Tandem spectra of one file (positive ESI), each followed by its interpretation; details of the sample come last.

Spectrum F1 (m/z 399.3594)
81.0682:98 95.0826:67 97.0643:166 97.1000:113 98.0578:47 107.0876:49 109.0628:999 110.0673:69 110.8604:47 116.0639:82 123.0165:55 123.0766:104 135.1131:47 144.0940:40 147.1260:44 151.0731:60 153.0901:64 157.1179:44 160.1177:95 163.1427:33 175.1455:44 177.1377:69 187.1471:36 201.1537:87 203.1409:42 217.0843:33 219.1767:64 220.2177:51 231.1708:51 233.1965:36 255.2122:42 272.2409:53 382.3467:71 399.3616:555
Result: Ion formula C28H47O+; adduct and structure open. A better scan would help confirm this. Much of the strong signal is not assigned to this ion. Eluted at 554 s.

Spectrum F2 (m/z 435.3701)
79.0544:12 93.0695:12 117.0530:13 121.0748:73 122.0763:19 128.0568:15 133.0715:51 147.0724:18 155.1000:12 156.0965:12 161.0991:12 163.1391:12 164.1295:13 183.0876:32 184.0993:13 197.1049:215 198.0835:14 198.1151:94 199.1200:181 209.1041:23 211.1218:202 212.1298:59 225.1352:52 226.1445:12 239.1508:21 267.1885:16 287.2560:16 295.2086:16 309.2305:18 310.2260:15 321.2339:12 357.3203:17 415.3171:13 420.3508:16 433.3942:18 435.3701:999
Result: Low-mass fragments fit 93.0695 C7H9+, 79.0544 C6H7+. Eluted at 554 s.

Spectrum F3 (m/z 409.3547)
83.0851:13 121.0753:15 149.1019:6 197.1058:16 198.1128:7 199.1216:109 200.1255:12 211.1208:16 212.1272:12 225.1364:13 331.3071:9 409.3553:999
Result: Low-mass fragments fit 121.0753 C7H9N2+, 83.0851 C6H11+. Eluted at 556 s.

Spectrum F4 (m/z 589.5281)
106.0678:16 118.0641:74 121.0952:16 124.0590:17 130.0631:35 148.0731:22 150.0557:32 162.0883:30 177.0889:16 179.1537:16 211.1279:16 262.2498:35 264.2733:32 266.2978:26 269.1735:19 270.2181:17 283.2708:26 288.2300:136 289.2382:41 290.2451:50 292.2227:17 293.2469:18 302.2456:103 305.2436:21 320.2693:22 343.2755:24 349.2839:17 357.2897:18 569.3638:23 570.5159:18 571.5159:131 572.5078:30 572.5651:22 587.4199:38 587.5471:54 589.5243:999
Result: Precursor loses H2O to 571.5159. Low-mass fragments fit 118.0641 C8H8N+. Eluted at 556 s.

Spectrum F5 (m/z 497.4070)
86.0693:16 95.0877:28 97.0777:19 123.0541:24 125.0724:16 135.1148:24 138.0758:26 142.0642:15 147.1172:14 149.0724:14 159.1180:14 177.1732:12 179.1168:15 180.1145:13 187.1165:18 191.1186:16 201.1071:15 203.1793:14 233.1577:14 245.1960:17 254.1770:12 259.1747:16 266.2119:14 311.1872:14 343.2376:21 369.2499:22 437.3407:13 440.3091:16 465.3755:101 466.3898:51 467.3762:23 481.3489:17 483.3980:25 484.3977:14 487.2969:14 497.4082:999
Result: Low-mass fragments fit 147.1172 C11H15+, 142.0642 C10H8N+. Eluted at 558 s.

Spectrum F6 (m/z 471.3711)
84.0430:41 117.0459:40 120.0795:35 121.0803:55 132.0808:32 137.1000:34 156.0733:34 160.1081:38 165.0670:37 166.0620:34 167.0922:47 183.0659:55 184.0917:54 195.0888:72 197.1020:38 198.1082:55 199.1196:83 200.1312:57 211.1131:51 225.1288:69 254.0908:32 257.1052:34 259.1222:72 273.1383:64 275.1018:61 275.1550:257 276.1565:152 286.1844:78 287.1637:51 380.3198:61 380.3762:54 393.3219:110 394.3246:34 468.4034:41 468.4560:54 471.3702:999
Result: Precursor loses C6H6 to 393.3219. Low-mass fragments fit 132.0808 C9H10N+. Eluted at 564 s.

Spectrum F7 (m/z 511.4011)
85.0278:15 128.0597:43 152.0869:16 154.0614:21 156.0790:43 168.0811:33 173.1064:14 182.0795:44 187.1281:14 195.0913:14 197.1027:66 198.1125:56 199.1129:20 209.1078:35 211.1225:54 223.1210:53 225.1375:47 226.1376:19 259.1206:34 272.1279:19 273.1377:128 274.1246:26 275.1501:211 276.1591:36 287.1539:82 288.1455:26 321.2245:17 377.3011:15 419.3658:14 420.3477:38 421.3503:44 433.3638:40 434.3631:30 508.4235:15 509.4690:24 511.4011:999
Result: Low-mass fragments fit 173.1064 C11H13N2+, 85.0278 C4H5O2+. Eluted at 580 s.

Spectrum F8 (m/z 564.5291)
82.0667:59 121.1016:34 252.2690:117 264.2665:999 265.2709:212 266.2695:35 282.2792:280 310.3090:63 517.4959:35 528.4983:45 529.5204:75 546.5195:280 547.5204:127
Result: Tentatively the lipid Cer 36:2;O2 (C36H69NO3, [M+H]+). Eluted at 580 s.
Fragment ions: m/z 546.5195 C36H68NO2+ loss of H2O | m/z 310.3090 C20H40NO+ | m/z 282.2792 C18H36NO+ | m/z 264.2665 C18H34N+ | m/z 252.2690 C17H34N+

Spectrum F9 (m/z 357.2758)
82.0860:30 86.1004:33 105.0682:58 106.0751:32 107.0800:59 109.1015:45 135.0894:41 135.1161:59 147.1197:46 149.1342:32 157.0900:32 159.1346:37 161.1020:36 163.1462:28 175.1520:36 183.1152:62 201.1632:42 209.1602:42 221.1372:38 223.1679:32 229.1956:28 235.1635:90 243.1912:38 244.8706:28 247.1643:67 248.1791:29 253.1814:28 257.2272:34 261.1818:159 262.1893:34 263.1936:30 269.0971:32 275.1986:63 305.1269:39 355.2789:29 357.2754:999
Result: Ion formula C24H37O2+; adduct and structure open. A better scan would help confirm this. Eluted at 592 s.

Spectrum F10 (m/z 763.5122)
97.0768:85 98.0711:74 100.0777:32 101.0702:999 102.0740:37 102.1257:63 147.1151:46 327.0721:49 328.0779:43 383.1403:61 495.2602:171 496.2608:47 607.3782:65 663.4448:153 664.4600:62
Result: Low-mass fragments fit 101.0702 C4H9N2O+, 97.0768 C5H9N2+. Eluted at 594 s.

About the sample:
Organism: Homo sapiens
MS platform: maXis
Clinical group: healthy
Material: feces
Method: reverse phase C18, ESI positive, maXis II
Extract: methanol-water (1:1)
Dataset: twin study
Tags: fecal, NAFLD, twins
